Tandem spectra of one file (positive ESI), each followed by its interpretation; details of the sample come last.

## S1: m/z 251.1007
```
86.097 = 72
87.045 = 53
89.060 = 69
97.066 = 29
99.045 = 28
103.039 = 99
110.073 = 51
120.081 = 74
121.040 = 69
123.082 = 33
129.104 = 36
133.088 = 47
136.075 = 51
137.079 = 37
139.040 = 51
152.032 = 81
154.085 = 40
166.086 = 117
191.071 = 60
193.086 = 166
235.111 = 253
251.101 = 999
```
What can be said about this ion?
Low-mass fragments fit 120.081 C8H10N+, 103.039 C4H7O3+, 89.060 C4H9O2+, 86.097 C5H12N+. Possible markers: 120.081 (phenylalanine immonium), 89.060 (polyethylene glycol unit), 86.097 (leucine or isoleucine immonium). Formula: undetermined. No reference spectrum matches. RT 1.1 min.

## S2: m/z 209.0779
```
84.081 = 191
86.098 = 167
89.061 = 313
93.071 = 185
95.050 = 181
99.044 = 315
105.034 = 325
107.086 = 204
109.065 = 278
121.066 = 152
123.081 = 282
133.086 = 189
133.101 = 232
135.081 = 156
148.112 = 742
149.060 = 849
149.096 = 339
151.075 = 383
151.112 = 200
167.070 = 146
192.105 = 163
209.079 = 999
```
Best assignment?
Low-mass fragments fit 133.086 C6H13O3+, 123.081 C8H11O+, 109.065 C7H9O+, 107.086 C8H11+, 99.044 C5H7O2+. Possible markers: 133.086 (polyethylene glycol unit). Formula: undetermined. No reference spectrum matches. RT 1.1 min.

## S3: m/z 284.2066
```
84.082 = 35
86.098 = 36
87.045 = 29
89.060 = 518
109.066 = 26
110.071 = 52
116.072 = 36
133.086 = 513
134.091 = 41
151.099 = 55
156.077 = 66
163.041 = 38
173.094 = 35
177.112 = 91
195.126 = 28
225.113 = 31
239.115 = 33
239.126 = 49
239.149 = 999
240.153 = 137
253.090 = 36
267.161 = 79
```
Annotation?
Neutral losses: C2H7N to 239.149. [M+NH4]+ of C12H26O6; best candidate, uncertain: 3,6,9,12,15-Pentaoxaheptadecan-1-ol, CCOCCOCCOCCOCCOCCO. This scan alone may not settle the call. RT 1.2 min.
Ranked candidates for C12H26O6 [M+NH4]+: 0.50 3,6,9,12,15-Pentaoxaheptadecan-1-ol, CCOCCOCCOCCOCCOCCO | 0.50 not listed

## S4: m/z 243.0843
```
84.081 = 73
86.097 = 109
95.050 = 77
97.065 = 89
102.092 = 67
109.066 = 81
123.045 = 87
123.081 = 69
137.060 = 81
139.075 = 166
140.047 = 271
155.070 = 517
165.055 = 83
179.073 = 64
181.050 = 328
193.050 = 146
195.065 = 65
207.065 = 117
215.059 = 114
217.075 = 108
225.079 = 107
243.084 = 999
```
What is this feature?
Low-mass fragments fit 97.065 C6H9O+, 84.081 C5H10N+. Formula: undetermined. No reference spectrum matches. RT 1.2 min.

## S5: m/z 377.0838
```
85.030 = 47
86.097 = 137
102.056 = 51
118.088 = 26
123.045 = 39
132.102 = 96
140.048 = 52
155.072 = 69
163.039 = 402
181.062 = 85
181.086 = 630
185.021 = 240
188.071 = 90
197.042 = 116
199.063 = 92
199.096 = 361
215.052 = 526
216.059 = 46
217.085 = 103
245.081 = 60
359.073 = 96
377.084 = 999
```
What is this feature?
Neutral losses: H2O to 359.073. Low-mass fragments fit 86.097 C5H12N+. Possible markers: 86.097 (leucine or isoleucine immonium). Formula: undetermined. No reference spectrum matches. RT 1.2 min.

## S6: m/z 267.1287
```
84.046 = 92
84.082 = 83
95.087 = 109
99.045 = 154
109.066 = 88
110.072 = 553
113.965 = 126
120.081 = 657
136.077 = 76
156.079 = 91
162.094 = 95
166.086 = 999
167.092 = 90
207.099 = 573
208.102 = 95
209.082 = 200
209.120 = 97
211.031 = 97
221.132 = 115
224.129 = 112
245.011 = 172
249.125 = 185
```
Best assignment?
Low-mass fragments fit 120.081 C8H10N+. Possible markers: 120.081 (phenylalanine immonium). Formula: undetermined. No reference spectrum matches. RT 1.2 min.

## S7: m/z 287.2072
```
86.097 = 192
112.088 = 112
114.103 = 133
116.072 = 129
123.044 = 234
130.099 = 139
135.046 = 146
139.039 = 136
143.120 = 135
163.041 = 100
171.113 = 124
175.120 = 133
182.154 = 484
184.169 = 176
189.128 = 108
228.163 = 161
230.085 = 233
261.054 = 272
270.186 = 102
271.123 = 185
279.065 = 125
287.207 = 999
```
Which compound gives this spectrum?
Low-mass fragments fit 171.113 C8H15N2O2+, 86.097 C5H12N+. Possible markers: 86.097 (leucine or isoleucine immonium). Formula: undetermined. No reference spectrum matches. RT 1.2 min.

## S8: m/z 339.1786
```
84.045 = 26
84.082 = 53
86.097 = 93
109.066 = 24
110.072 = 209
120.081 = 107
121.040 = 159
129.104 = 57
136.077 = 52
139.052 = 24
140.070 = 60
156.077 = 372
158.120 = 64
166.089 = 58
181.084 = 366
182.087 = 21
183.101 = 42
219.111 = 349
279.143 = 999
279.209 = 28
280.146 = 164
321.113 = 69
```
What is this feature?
Low-mass fragments fit 156.077 C6H10N3O2+, 120.081 C8H10N+, 86.097 C5H12N+. Formula: undetermined. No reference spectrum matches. RT 1.2 min.

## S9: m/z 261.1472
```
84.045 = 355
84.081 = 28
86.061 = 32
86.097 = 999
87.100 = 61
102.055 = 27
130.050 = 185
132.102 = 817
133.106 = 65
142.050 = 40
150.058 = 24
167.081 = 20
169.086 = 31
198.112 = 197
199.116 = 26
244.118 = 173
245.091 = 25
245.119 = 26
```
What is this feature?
Fragments: 132.102 C6H14NO2+, 86.097 C5H12N+, 84.045 C4H6NO+. [M+H]+ of C11H20N2O5; a weak lead is gamma-Glutamylleucine, CC(C)CC(NC(=O)CCC(N)C(=O)O)C(=O)O or something close to it. RT 1.2 min.
Ranked candidates for C11H20N2O5 [M+H]+: 0.38 gamma-Glutamylleucine, CC(C)CC(NC(=O)CCC(N)C(=O)O)C(=O)O | 0.11 gamma-Glu-Ile, CCC(C)C(NC(=O)CCC(N)C(=O)O)C(=O)O | 0.03 2-[[(4S)-4-amino-4-carboxybutanoyl]amino]hexanoic acid, CCCCC(NC(=O)CCC(N)C(=O)O)C(=O)O | 0.48 not listed

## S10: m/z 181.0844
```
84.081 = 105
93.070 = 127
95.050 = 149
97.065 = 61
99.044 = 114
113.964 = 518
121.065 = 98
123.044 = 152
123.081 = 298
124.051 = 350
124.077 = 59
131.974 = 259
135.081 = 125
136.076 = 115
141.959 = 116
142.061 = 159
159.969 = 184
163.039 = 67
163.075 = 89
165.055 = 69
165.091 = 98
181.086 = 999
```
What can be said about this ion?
Neutral losses: H2O to 163.075. Low-mass fragments fit 142.061 C5H8N3O2+, 135.081 C9H11O+, 124.051 C5H6N3O+, 123.081 C8H11O+, 123.044 C7H7O2+. Formula: undetermined. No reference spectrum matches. RT 1.2 min.

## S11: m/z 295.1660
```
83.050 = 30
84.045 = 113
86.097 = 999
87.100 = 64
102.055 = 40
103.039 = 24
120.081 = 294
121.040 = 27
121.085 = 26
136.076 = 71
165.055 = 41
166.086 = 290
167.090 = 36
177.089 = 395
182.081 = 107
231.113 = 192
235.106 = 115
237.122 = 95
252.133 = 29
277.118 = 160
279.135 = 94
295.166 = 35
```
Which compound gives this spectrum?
Fragment formulas: 231.113 C13H15N2O2+, 182.081 C9H12NO3+, 166.086 C9H12NO2+, 120.081 C8H10N+, 86.097 C5H12N+, 84.045 C4H6NO+. [M+H]+ of C15H22N2O4; a weak lead is H-Leu-Tyr-OH, CC(C)CC(N)C(=O)NC(Cc1ccc(O)cc1)C(=O)O or something close to it. Likely class: Carboxylic acids and derivatives. RT 1.2 min.
Ranked candidates for C15H22N2O4 [M+H]+: 0.53 H-Leu-Tyr-OH, CC(C)CC(N)C(=O)NC(Cc1ccc(O)cc1)C(=O)O | 0.11 Ile-Tyr, CCC(C)C(N)C(=O)NC(Cc1ccc(O)cc1)C(=O)O | 0.36 not listed

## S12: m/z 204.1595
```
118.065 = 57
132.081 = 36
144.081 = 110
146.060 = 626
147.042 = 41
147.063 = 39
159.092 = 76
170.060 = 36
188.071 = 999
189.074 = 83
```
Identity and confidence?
Formula: undetermined. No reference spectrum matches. RT 1.2 min.

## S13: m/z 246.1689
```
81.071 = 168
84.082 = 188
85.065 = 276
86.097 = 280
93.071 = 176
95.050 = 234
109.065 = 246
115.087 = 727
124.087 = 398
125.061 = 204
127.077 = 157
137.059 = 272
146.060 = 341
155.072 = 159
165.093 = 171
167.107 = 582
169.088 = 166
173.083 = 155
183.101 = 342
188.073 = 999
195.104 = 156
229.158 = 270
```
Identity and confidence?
Fragment formulas: 183.101 C10H15O3+, 167.107 C10H15O2+, 109.065 C7H9O+, 85.065 C5H9O+. Best ion formula, uncertain: C12H24NO4+. Much of the strong signal is not assigned to this ion. RT 1.3 min.

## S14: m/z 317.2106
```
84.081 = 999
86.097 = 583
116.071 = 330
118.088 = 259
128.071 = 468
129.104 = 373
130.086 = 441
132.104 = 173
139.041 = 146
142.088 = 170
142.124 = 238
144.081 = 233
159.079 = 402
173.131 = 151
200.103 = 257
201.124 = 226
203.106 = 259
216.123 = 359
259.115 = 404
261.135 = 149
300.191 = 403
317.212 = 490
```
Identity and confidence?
Low-mass fragments fit 116.071 C5H10NO2+, 86.097 C5H12N+, 84.081 C5H10N+. Possible markers: 86.097 (leucine or isoleucine immonium), 84.081 (lysine or pipecolate immonium). Formula: undetermined. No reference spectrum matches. RT 1.3 min.

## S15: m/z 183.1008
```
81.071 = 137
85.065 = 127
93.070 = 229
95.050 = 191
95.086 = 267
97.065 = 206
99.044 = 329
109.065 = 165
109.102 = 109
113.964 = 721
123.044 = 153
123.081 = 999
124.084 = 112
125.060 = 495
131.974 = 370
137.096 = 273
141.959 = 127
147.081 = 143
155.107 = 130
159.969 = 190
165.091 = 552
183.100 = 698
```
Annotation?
Neutral losses: H2O to 165.091, 2 H2O to 147.081, CH2O2 to 137.096, C2H4O2 to 123.081. Low-mass fragments fit 137.096 C9H13O+, 125.060 C7H9O2+, 123.081 C8H11O+, 99.044 C5H7O2+, 95.086 C7H11+. Formula: undetermined. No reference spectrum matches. RT 1.3 min.

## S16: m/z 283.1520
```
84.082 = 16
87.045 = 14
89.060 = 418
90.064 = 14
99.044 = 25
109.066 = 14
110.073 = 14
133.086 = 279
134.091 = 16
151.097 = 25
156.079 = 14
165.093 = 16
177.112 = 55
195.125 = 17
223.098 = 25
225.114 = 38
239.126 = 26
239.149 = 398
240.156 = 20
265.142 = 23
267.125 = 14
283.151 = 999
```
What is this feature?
Best ion formula, uncertain: C13H24NaO5+. This scan alone may not settle the call. RT 1.3 min.

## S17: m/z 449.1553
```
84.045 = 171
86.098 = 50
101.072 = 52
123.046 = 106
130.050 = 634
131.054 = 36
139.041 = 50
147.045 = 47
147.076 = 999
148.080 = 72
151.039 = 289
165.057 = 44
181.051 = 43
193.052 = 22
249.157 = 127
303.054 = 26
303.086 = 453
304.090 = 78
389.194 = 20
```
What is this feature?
Fragment formulas: 303.086 C16H15O6+, 151.039 C8H7O3+, 147.076 C5H11N2O3+, 130.050 C5H8NO3+. Likely formula C21H24N2O9 ([M+H]+, ion C21H25N2O9+). RT 1.3 min.
Ranked candidates for C21H24N2O9 [M+H]+: 0.15 NC(=O)CCC(NCc1c(O)cc(O)c2c1OC(c1ccc(O)c(O)c1)C(O)C2)C(=O)O (in silico) | 0.85 not listed

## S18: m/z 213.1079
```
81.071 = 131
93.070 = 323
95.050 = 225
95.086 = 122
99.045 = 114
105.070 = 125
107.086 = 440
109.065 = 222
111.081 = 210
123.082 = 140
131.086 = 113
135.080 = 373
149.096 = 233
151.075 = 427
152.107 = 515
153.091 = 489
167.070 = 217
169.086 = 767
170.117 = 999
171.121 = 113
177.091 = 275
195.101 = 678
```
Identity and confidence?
Low-mass fragments fit 111.081 C7H11O+, 109.065 C7H9O+, 107.086 C8H11+, 95.050 C6H7O+, 93.070 C7H9+. Formula: undetermined. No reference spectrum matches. RT 1.3 min.

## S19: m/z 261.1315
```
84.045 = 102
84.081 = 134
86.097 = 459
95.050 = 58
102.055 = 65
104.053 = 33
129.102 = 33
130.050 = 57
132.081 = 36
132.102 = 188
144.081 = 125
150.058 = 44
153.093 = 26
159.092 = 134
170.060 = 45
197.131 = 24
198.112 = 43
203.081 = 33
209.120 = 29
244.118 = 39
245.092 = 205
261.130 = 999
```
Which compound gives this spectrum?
Low-mass fragments fit 132.102 C6H14NO2+, 102.055 C4H8NO2+, 86.097 C5H12N+, 84.081 C5H10N+, 84.045 C4H6NO+. Possible markers: 86.097 (leucine or isoleucine immonium), 84.081 (lysine or pipecolate immonium), 84.045 (glutamate or glutamine fragment). Formula: undetermined. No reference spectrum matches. RT 1.3 min.

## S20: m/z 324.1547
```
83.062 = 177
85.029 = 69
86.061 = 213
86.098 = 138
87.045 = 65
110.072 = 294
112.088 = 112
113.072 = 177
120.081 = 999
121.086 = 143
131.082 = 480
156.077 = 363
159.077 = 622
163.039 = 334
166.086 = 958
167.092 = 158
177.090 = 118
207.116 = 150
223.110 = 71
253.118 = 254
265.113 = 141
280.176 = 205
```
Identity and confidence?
Assigned ions: 166.086 C9H12NO2+, 159.077 C6H11N2O3+, 131.082 C5H11N2O2+, 120.081 C8H10N+. [M+H]+ of C15H21N3O5; probably Ala-Ser-Phe, CC(N)C(=O)NC(CO)C(=O)NC(Cc1ccccc1)C(=O)O or a near isomer. RT 1.4 min.
Ranked candidates for C15H21N3O5 [M+H]+: 0.72 Ala-Ser-Phe, CC(N)C(=O)NC(CO)C(=O)NC(Cc1ccccc1)C(=O)O | 0.28 not listed

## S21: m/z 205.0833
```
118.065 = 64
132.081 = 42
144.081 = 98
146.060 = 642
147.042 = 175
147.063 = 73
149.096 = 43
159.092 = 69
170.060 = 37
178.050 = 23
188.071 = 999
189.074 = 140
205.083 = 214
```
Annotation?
Best ion formula, uncertain: C10H14NaO3+. Much of the strong signal is not assigned to this ion. RT 1.4 min.

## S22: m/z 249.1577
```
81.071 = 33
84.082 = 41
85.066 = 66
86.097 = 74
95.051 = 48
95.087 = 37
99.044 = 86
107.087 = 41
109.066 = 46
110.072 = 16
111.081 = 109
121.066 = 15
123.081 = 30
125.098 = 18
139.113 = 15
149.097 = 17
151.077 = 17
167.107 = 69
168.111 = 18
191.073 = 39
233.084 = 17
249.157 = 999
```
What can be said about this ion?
Best ion formula, uncertain: C12H22N2NaO2+. This scan alone may not settle the call. RT 1.4 min.

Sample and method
Sample origin: Homo sapiens
MS platform: Q Exactive
Material: skin swab
Dataset: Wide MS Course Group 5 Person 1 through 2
